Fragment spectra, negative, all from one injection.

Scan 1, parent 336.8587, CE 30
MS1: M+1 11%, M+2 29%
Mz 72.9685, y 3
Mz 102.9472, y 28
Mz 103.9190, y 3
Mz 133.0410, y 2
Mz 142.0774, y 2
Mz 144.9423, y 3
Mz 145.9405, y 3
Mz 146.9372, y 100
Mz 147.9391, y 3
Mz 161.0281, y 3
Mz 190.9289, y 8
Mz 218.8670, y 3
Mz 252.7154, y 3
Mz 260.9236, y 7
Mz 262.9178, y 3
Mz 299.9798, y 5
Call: Reads as inorganic or metal-containing ion. RT 1544 s.

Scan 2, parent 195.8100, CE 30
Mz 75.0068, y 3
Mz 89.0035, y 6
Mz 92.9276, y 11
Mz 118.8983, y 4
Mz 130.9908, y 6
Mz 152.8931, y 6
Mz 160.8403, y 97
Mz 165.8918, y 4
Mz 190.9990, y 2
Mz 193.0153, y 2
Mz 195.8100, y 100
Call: Reads as inorganic or metal-containing ion. RT 1545 s.

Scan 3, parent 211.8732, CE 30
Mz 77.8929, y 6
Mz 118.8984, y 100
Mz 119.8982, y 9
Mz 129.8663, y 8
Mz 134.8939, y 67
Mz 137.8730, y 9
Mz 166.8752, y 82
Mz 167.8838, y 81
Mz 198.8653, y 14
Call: Reads as inorganic or metal-containing ion. RT 1545 s.

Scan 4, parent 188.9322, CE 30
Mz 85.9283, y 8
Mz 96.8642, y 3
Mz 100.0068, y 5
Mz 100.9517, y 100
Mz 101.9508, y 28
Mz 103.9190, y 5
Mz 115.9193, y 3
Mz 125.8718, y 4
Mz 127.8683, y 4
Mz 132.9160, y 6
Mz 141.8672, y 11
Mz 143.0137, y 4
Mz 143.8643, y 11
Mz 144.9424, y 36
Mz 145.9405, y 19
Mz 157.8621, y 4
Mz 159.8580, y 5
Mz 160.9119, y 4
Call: Reads as inorganic or metal-containing ion. RT 1545 s.

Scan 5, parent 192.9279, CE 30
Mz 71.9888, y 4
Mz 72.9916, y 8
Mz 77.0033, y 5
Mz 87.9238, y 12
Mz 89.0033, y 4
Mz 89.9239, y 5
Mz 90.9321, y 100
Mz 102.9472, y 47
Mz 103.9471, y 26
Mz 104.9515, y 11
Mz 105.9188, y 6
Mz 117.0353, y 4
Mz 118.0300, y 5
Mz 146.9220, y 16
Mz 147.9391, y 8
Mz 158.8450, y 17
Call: Reads as inorganic or metal-containing ion. RT 1545 s.

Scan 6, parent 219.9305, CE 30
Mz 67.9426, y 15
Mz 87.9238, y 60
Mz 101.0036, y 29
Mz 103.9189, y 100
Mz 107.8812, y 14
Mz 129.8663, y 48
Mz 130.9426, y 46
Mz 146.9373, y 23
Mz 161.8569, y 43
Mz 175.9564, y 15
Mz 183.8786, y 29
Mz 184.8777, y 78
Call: Reads as inorganic or metal-containing ion. RT 1546 s.

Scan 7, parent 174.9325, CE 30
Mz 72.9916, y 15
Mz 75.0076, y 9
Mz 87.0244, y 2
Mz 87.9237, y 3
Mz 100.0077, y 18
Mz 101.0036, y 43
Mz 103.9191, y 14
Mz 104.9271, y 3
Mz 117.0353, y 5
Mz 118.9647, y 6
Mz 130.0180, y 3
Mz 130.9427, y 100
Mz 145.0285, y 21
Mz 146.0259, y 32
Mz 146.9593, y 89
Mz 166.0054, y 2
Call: Likely iron adduct ion: FeC2N4ONa-. RT 1546 s.

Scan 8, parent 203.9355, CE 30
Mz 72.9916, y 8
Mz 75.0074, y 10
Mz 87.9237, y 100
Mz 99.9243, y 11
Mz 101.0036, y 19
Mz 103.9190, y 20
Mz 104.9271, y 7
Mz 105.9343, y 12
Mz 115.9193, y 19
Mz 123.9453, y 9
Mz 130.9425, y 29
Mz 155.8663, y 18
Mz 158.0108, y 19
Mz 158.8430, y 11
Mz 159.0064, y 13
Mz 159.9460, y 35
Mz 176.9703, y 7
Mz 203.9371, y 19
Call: Reads as inorganic or metal-containing ion. RT 1546 s.

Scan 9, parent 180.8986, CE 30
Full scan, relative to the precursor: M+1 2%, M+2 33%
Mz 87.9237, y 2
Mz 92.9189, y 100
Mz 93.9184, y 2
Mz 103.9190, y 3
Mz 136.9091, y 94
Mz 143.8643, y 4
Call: Reads as inorganic or metal-containing ion. RT 1547 s.

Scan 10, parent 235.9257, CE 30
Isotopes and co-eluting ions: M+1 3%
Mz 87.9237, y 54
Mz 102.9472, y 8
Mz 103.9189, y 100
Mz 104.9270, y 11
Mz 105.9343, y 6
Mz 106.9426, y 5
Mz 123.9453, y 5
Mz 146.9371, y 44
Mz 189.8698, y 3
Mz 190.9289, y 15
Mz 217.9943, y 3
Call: Reads as inorganic or metal-containing ion. RT 1547 s.

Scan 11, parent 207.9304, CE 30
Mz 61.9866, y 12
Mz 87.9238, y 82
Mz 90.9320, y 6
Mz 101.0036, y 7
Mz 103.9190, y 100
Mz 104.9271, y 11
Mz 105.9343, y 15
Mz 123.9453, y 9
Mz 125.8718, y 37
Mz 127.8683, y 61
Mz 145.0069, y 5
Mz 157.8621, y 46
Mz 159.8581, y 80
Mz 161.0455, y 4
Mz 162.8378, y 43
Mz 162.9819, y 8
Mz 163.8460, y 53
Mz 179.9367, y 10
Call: Reads as inorganic or metal-containing ion. RT 1547 s.

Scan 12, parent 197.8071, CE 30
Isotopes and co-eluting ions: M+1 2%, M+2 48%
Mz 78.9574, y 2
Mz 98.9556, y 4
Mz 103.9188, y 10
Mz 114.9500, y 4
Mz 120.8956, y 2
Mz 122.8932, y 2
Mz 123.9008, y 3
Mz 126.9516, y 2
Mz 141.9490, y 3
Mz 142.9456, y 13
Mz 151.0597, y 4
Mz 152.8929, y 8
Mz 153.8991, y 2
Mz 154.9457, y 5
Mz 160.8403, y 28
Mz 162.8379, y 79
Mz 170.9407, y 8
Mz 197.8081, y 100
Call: Reads as inorganic or metal-containing ion. RT 1548 s.

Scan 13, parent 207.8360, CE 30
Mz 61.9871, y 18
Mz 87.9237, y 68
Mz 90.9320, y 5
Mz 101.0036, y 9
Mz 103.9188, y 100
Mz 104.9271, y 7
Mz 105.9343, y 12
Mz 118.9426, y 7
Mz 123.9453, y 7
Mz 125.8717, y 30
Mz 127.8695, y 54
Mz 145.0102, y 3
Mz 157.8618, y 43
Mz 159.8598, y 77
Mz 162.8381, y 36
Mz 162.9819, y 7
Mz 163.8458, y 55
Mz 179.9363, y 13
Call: Reads as inorganic or metal-containing ion. RT 1548 s.

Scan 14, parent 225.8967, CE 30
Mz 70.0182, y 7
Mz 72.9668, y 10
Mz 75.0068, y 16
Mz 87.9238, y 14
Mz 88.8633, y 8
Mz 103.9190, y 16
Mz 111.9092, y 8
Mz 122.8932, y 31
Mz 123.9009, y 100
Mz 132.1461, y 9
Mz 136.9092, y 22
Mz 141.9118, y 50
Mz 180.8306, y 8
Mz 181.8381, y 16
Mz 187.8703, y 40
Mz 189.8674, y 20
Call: Reads as inorganic or metal-containing ion. RT 1549 s.

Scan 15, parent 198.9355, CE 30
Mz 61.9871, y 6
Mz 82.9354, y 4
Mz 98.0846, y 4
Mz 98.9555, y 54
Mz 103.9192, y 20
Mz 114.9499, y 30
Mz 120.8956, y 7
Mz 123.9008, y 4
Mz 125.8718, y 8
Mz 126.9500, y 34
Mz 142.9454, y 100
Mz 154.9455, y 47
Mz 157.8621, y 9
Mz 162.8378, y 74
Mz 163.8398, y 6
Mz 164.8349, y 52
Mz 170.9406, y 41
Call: Reads as inorganic or metal-containing ion. RT 1550 s.

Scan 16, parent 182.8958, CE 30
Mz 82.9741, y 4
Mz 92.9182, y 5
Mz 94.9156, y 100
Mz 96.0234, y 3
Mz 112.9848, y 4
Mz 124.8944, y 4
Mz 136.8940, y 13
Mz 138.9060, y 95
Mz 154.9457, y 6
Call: Reads as inorganic or metal-containing ion. RT 1550 s.

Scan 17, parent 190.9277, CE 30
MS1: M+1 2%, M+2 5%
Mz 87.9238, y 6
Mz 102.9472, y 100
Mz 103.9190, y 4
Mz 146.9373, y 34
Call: Reads as inorganic or metal-containing ion. RT 1550 s.

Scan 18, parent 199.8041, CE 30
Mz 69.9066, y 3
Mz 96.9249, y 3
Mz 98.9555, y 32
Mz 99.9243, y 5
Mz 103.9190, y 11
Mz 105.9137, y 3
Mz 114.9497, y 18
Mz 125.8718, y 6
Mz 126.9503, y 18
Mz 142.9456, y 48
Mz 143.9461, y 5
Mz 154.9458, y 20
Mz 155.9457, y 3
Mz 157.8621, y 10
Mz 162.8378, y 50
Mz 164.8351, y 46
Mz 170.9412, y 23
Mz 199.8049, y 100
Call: Reads as inorganic or metal-containing ion. RT 1551 s.

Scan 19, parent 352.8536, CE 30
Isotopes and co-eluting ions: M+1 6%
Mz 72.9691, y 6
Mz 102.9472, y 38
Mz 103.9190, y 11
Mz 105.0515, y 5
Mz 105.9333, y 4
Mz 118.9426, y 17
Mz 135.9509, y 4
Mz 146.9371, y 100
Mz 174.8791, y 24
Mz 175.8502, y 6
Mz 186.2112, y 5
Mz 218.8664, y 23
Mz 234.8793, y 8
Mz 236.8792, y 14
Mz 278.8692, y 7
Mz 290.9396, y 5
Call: Reads as inorganic or metal-containing ion. RT 1551 s.

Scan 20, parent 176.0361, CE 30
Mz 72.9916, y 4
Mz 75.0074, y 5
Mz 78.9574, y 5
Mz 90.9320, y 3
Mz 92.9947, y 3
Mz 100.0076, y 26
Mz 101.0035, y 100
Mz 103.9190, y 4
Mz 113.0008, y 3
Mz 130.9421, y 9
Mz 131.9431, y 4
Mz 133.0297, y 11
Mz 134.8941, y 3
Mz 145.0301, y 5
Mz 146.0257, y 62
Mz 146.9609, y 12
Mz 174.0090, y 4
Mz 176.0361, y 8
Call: Precursor loses HNCO to 133.0297, C2H5NO2 to 101.0035. Formula: undetermined. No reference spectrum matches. RT 1552 s.

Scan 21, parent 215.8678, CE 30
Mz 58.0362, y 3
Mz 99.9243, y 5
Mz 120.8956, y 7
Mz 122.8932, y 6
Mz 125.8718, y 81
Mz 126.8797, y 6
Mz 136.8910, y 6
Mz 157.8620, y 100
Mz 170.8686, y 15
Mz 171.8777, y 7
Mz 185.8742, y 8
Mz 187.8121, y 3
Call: Reads as inorganic or metal-containing ion. RT 1553 s.

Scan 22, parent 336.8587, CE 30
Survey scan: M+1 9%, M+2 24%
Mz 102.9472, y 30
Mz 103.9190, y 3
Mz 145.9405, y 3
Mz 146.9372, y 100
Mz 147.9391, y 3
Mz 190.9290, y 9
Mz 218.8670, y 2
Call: Reads as inorganic or metal-containing ion. RT 1555 s.

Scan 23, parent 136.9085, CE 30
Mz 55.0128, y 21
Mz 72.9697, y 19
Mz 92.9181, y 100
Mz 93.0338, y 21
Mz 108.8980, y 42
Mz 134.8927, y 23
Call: Reads as inorganic or metal-containing ion. RT 1556 s.

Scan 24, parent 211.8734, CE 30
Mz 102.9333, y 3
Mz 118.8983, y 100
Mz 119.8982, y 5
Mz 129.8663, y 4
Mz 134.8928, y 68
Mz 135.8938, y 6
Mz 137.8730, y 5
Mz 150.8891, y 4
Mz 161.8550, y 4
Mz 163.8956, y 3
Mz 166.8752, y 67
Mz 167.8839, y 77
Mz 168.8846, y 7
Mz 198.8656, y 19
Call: Reads as inorganic or metal-containing ion. RT 1556 s.

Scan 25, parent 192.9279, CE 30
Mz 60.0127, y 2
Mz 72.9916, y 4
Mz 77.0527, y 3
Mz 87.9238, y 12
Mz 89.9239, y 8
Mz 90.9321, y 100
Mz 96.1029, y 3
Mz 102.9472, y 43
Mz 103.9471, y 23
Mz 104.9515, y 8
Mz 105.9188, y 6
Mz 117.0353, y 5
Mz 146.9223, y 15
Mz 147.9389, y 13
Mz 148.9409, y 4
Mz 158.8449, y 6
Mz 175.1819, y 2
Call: Reads as inorganic or metal-containing ion. RT 1557 s.

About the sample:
Organism: Homo sapiens
Mass spectrometer: Agilent 6545 QTOF
Material: breast cancer cells
Genotype: KDM2B knockdown (shKDM2B)
Extract: 80% methanol
Strain: MDA-MB-231
Run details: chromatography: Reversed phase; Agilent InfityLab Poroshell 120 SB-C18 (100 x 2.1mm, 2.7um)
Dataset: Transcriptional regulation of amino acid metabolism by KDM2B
